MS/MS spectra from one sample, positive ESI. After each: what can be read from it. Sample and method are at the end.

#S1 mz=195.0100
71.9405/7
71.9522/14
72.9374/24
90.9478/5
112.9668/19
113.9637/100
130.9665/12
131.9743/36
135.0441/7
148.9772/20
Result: Likely inorganic or metal-containing ion. Confidence 0.80. RT = 7.4 min

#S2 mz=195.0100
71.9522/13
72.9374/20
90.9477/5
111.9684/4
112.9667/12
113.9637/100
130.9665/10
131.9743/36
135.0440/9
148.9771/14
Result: Likely inorganic or metal-containing ion. Confidence 0.80. RT = 3.6 min

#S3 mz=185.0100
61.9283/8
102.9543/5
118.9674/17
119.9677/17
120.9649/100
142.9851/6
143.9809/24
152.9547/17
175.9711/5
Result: Likely inorganic or metal-containing ion. Confidence 0.80. RT = 7.6 min

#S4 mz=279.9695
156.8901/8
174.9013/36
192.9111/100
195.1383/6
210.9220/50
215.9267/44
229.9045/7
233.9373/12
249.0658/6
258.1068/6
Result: Likely inorganic or metal-containing ion. Confidence 0.80. RT = 6.2 min

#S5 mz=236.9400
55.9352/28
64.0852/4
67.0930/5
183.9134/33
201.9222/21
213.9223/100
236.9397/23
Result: Likely inorganic or metal-containing ion. Confidence 0.80. RT = 5.3 min

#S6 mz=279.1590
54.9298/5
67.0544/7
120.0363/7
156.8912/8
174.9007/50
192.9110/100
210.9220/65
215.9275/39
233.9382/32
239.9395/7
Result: Tentative composition C16H23O4+. Another ion of the same compound would help confirm this. Some main peaks are unassigned, so the spectrum may be mixed. RT = 6.7 min

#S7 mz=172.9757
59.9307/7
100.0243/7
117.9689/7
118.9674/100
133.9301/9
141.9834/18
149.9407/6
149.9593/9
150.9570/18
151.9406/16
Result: Likely inorganic or metal-containing ion. Confidence 0.80. RT = 11.9 min

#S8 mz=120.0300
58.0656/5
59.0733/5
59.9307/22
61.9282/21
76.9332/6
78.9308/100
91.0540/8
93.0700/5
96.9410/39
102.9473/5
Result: Likely inorganic or metal-containing ion. Confidence 0.80. RT = 6.7 min

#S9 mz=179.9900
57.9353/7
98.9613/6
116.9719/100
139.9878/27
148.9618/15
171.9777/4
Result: Likely inorganic or metal-containing ion. Confidence 0.80. RT = 8.6 min

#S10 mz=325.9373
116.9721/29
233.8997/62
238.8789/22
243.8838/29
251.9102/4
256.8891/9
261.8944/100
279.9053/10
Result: Likely inorganic or metal-containing ion. Confidence 0.80. RT = 8.1 min

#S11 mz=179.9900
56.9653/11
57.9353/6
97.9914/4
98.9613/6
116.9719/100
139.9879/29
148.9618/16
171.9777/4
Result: Likely inorganic or metal-containing ion. Confidence 0.80. RT = 7.5 min

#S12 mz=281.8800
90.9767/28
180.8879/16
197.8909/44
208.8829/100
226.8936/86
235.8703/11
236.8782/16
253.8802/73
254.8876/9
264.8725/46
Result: Likely inorganic or metal-containing ion. Confidence 0.80. RT = 12.5 min

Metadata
Mass spectrometer: Q Exactive
This injection: method: C18 reverse phase, positive ESI, Q Exactive; run type: blank
Data set: ABX 3D Mouse Plates 17-21
